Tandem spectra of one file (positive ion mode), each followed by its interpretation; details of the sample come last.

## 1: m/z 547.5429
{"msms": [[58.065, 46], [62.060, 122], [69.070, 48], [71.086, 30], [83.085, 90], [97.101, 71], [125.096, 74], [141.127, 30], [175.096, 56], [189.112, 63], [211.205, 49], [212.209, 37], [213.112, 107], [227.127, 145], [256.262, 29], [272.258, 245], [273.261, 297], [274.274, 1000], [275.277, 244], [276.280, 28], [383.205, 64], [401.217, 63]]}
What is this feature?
The ion at 274.274 would be the monomer if this is a proton-bound dimer. Fragments with one fitting formula: 125.096 C8H13O+, 97.101 C7H13+, 83.085 C6H11+, 62.060 C2H8NO+. Elutes at 5.1 min.

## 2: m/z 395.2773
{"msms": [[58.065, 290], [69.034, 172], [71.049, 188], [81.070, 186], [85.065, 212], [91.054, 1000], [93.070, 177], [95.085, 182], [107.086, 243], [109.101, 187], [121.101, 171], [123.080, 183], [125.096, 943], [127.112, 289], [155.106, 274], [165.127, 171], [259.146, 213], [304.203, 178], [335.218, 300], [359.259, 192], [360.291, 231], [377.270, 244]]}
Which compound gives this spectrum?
Ion formula probably C23H39O5+. This scan alone may not settle the call. Confidence 0.53. Elutes at 5.1 min.
Fragment ions: m/z 69.034 C4H5O+; m/z 71.049 C4H7O+; m/z 81.070 C6H9+; m/z 85.065 C5H9O+; m/z 91.054 C7H7+; m/z 93.070 C7H9+; m/z 95.085 C7H11+; m/z 107.086 C8H11+; m/z 109.101 C8H13+; m/z 121.101 C9H13+; m/z 123.080 C8H11O+; m/z 125.096 C8H13O+; m/z 127.112 C8H15O+; m/z 155.106 C9H15O2+; m/z 165.127 C11H17O+; m/z 304.203 C19H28O3+•

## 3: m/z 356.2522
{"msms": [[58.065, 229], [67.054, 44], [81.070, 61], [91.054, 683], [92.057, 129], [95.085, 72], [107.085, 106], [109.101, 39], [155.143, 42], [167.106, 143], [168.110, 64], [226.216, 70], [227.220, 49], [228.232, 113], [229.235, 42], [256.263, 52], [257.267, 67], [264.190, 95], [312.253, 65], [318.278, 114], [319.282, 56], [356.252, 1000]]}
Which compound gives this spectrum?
Fragments with one fitting formula: 167.106 C10H15O2+, 155.143 C10H19O+, 109.101 C8H13+, 107.085 C8H11+, 95.085 C7H11+, 91.054 C7H7+, 81.070 C6H9+, 67.054 C5H7+, 58.065 C3H8N+. Often a marker: 91.054 (benzyl or tropylium); isomers are possible. Elutes at 5.2 min.

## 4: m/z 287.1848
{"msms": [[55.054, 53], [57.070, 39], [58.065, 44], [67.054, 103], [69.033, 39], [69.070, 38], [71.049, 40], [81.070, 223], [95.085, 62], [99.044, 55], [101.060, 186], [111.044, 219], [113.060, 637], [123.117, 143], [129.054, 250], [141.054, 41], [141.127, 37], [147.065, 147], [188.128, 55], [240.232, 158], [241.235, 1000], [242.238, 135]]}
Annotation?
Ion formula C15H27O5+; adduct and structure open. Confidence 0.93. Elutes at 5.2 min.
Fragment ions: m/z 55.054 C4H7+; m/z 67.054 C5H7+; m/z 71.049 C4H7O+; m/z 81.070 C6H9+; m/z 95.085 C7H11+; m/z 99.044 C5H7O2+; m/z 101.060 C5H9O2+; m/z 111.044 C6H7O2+; m/z 113.060 C6H9O2+; m/z 123.117 C9H15+; m/z 129.054 C6H9O3+; m/z 141.054 C7H9O3+; m/z 147.065 C6H11O4+

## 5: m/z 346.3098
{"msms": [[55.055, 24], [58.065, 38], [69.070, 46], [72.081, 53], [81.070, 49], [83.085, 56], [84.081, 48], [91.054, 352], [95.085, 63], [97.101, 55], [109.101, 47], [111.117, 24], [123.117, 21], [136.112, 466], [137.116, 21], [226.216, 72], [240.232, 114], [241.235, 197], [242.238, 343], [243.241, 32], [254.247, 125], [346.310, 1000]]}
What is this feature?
Ion formula probably C23H40NO+. Confidence 0.65. Elutes at 5.2 min.
Fragment ions: m/z 55.055 C4H7+; m/z 58.065 C3H8N+; m/z 69.070 C5H9+; m/z 72.081 C4H10N+; m/z 81.070 C6H9+; m/z 83.085 C6H11+; m/z 84.081 C5H10N+; m/z 91.054 C7H7+; m/z 95.085 C7H11+; m/z 97.101 C7H13+; m/z 109.101 C8H13+; m/z 111.117 C8H15+; m/z 123.117 C9H15+; m/z 136.112 C9H14N+; m/z 226.216 C14H28NO+; m/z 240.232 C15H30NO+; m/z 254.247 C16H32NO+ loss of C7H8; m/z 346.310 precursor
Structure candidates for C23H39NO [M+H]+, most likely first: CC(=CCCC(C)=NO)CCC1C(C)=CCC2C(C)(C)CCCC12C, p=0.14; something else, p=0.86

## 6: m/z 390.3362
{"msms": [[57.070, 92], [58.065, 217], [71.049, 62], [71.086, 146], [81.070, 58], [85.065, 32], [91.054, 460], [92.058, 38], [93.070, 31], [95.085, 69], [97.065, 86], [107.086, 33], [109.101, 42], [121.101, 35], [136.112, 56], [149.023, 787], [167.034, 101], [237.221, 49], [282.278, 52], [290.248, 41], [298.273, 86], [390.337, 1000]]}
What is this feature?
Fragments with one fitting formula: 136.112 C9H14N+, 109.101 C8H13+, 97.065 C6H9O+, 95.085 C7H11+, 91.054 C7H7+, 81.070 C6H9+, 71.086 C5H11+, 71.049 C4H7O+, 58.065 C3H8N+, 57.070 C4H9+. Often a marker: 91.054 (benzyl or tropylium); isomers are possible. Elutes at 5.2 min.

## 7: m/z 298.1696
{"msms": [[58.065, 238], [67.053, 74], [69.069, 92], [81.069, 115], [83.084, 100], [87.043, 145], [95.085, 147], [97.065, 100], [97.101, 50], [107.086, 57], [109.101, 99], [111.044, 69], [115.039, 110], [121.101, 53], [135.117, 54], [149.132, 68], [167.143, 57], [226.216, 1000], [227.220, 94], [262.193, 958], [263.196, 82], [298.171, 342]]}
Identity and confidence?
Neutral losses: HCl to 262.193. Fragments with one fitting formula: 167.143 C11H19O+, 149.132 C11H17+, 135.117 C10H15+, 121.101 C9H13+, 109.101 C8H13+, 107.086 C8H11+, 97.101 C7H13+, 97.065 C6H9O+, 95.085 C7H11+, 58.065 C3H8N+. Elutes at 5.2 min.

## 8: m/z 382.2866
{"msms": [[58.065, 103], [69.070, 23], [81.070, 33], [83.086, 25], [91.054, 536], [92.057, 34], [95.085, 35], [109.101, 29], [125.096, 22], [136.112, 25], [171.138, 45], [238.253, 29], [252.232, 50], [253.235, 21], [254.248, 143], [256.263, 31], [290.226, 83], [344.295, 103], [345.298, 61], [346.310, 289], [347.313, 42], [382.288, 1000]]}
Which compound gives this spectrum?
Neutral losses: HCl to 346.310. Fragments with one fitting formula: 171.138 C10H19O2+, 109.101 C8H13+, 95.085 C7H11+, 91.054 C7H7+, 81.070 C6H9+, 58.065 C3H8N+. Often a marker: 91.054 (benzyl or tropylium); isomers are possible. Elutes at 5.2 min.

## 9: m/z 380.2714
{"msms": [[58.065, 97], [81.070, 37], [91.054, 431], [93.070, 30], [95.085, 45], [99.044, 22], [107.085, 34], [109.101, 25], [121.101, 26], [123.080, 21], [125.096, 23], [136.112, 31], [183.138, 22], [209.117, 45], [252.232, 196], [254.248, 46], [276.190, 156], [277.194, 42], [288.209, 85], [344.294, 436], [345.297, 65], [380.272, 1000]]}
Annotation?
Neutral losses: HCl to 344.294. Fragments with one fitting formula: 136.112 C9H14N+, 125.096 C8H13O+, 121.101 C9H13+, 109.101 C8H13+, 107.085 C8H11+, 95.085 C7H11+, 93.070 C7H9+, 91.054 C7H7+, 81.070 C6H9+, 58.065 C3H8N+. Often a marker: 91.054 (benzyl or tropylium); isomers are possible. Elutes at 5.2 min.

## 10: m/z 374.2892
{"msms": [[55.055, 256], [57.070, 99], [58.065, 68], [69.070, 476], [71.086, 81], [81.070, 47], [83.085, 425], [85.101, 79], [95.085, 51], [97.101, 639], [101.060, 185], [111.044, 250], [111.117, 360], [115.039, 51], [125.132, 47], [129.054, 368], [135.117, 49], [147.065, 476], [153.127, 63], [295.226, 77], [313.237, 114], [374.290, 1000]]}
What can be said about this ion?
Ion formula probably C20H40NO5+. Confidence 0.59. Elutes at 5.3 min.
Fragment ions: m/z 55.055 C4H7+; m/z 57.070 C4H9+; m/z 58.065 C3H8N+; m/z 69.070 C5H9+; m/z 71.086 C5H11+; m/z 81.070 C6H9+; m/z 83.085 C6H11+; m/z 85.101 C6H13+; m/z 95.085 C7H11+; m/z 97.101 C7H13+; m/z 101.060 C5H9O2+; m/z 111.044 C6H7O2+; m/z 111.117 C8H15+; m/z 115.039 C5H7O3+; m/z 125.132 C9H17+; m/z 129.054 C6H9O3+; m/z 135.117 C10H15+; m/z 147.065 C6H11O4+; m/z 153.127 C10H17O+; m/z 295.226 C18H31O3+ loss of C2H9NO2; m/z 313.237 C18H33O4+ loss of C2H7NO; m/z 374.290 precursor

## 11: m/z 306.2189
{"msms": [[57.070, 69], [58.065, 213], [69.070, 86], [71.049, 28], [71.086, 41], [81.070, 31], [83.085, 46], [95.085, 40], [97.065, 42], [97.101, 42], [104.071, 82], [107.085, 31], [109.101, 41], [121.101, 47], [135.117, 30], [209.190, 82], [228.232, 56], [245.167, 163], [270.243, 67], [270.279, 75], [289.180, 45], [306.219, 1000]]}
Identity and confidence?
Neutral losses: HCl to 270.243. Fragments with one fitting formula: 135.117 C10H15+, 121.101 C9H13+, 109.101 C8H13+, 107.085 C8H11+, 104.071 C4H10NO2+, 97.101 C7H13+, 97.065 C6H9O+, 95.085 C7H11+, 83.085 C6H11+, 81.070 C6H9+, 71.086 C5H11+, 71.049 C4H7O+, 69.070 C5H9+, 58.065 C3H8N+, 57.070 C4H9+. Candidate ion formulas, none certain: C16H33ClNO2+ 0.13. Elutes at 5.3 min.

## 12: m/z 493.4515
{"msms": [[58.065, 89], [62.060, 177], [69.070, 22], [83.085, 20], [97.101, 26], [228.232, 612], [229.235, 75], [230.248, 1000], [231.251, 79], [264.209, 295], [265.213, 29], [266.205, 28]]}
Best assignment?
Fragments with one fitting formula: 62.060 C2H8NO+, 58.065 C3H8N+. Elutes at 5.3 min.

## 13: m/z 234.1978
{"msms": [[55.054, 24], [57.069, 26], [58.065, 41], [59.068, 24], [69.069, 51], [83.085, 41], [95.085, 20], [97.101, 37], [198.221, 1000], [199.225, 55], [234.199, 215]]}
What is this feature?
C13H29ClN+; most likely C13H28ClN as [M+H]+. No structure assigned. Class: Organonitrogen compounds. Confidence 0.79. Elutes at 5.3 min.
Fragment ions: m/z 58.065 C3H8N+; m/z 69.069 C5H9+; m/z 83.085 C6H11+; m/z 198.221 C13H28N+ loss of HCl; m/z 234.199 precursor

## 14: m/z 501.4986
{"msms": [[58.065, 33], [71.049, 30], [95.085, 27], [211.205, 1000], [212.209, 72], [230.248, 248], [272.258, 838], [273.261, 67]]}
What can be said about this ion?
Candidate ion formulas, none certain: C30H65N2O3+ 0.83. If right, neutral C30H64N2O3, [M+H]+. If C30H65N2O3+: fragments: 272.258 C16H34NO2+, 230.248 C14H32NO+, 211.205 C14H27O+. Elutes at 5.4 min.

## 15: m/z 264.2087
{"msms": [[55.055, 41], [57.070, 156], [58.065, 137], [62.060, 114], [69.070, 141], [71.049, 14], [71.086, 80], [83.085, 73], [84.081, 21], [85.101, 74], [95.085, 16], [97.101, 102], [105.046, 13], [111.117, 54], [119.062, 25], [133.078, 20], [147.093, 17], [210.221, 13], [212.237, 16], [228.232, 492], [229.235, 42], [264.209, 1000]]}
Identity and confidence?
C14H31ClNO+; most likely C14H30ClNO as [M+H]+. No structure assigned. Class: Organonitrogen compounds. This scan alone may not settle the call. Confidence 0.72. Elutes at 5.4 min.
Fragment ions: m/z 55.055 C4H7+; m/z 57.070 C4H9+; m/z 58.065 C3H8N+; m/z 62.060 C2H8NO+; m/z 69.070 C5H9+; m/z 71.086 C5H11+; m/z 83.085 C6H11+; m/z 84.081 C5H10N+; m/z 85.101 C6H13+; m/z 97.101 C7H13+; m/z 111.117 C8H15+; m/z 119.062 C6H12Cl+; m/z 133.078 C7H14Cl+; m/z 228.232 C14H30NO+ loss of HCl; m/z 264.209 precursor

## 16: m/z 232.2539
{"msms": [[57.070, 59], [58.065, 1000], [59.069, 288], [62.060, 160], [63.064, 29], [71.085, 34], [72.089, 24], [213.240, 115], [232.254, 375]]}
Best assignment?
No confident match or formula. Elutes at 5.4 min.

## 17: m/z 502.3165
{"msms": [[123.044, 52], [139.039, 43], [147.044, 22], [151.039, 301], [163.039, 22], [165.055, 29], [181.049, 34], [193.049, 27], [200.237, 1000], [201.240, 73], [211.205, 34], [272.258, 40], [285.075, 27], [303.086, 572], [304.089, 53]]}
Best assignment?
Candidate ion formulas, none certain: C29H44NO6+ 0.69. If C29H44NO6+: fragments: 303.086 C16H15O6+, 200.237 C13H30N+, 151.039 C8H7O3+, 139.039 C7H7O3+, 123.044 C7H7O2+. Elutes at 5.5 min.

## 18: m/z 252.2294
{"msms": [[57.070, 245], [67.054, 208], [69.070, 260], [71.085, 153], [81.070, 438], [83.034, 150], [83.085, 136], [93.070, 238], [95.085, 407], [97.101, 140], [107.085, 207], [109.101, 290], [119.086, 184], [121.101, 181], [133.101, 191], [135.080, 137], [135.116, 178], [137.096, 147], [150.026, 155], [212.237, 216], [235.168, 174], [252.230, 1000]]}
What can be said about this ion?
Fragments with one fitting formula: 71.085 C5H11+, 57.070 C4H9+. Elutes at 5.6 min.

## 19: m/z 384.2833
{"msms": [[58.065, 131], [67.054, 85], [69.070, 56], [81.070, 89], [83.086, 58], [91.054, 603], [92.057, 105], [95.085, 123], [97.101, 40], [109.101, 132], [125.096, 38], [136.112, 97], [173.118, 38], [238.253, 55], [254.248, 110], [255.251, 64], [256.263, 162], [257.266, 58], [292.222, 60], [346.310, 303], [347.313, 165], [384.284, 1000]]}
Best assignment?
Fragments with one fitting formula: 173.118 C9H17O3+, 136.112 C9H14N+, 125.096 C8H13O+, 109.101 C8H13+, 97.101 C7H13+, 95.085 C7H11+, 91.054 C7H7+, 83.086 C6H11+, 81.070 C6H9+, 69.070 C5H9+, 67.054 C5H7+, 58.065 C3H8N+. Often a marker: 91.054 (benzyl or tropylium); isomers are possible. Elutes at 5.7 min.

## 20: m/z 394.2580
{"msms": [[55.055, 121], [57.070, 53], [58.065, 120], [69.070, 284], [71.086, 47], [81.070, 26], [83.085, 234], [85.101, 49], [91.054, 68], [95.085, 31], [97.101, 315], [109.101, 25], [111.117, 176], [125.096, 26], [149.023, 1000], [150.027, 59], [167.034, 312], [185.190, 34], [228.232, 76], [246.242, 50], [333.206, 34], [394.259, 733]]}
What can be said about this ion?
Candidate ion formulas, none certain: C22H36NO5+ 0.84. If C22H36NO5+: fragment formulas: 246.242 C14H32NO2+, 228.232 C14H30NO+, 167.034 C8H7O4+, 149.023 C8H5O3+, 111.117 C8H15+, 97.101 C7H13+, 91.054 C7H7+, 85.101 C6H13+, 83.085 C6H11+, 71.086 C5H11+, 69.070 C5H9+, 57.070 C4H9+, 55.055 C4H7+. Elutes at 5.7 min.

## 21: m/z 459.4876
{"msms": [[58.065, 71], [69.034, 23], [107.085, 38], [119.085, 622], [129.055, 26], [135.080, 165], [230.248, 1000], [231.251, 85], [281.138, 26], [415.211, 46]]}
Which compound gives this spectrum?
Ion formula probably C28H63N2O2+. Confidence 0.68. Elutes at 5.7 min.
Fragment ions: m/z 58.065 C3H8N+; m/z 230.248 C14H32NO+

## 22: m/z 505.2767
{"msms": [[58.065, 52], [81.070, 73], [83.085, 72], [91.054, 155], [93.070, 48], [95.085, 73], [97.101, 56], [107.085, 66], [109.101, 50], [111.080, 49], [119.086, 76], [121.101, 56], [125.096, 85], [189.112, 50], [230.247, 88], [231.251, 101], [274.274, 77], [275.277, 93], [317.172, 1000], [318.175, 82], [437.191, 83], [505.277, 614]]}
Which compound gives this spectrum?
C26H42NaO8+; most likely C26H42O8 as [M+Na]+. No structure assigned. Confidence 0.88. Elutes at 5.7 min.
Fragment ions: m/z 81.070 C6H9+; m/z 83.085 C6H11+; m/z 91.054 C7H7+; m/z 93.070 C7H9+; m/z 95.085 C7H11+; m/z 97.101 C7H13+; m/z 107.085 C8H11+; m/z 109.101 C8H13+; m/z 111.080 C7H11O+; m/z 119.086 C9H11+; m/z 121.101 C9H13+; m/z 125.096 C8H13O+; m/z 189.112 C9H17O4+; m/z 317.172 C17H26NaO4+; m/z 505.277 precursor

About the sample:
Source given for the study: built environment
MS platform: Q Exactive
Preparation in this study: Cotton swabs moistened with 50% ethanol; extracted in ethanol-water (1:1); C18 reverse phase LC, positive ESI, Q Exactive Plus; sulfadimethoxine internal standard.
Method: C18 positive ESI Q Exactive Plus
Material: metal surface swab
Extract: 50% ethanol
Setting: research building
Surface location: door_handle_lab
Study: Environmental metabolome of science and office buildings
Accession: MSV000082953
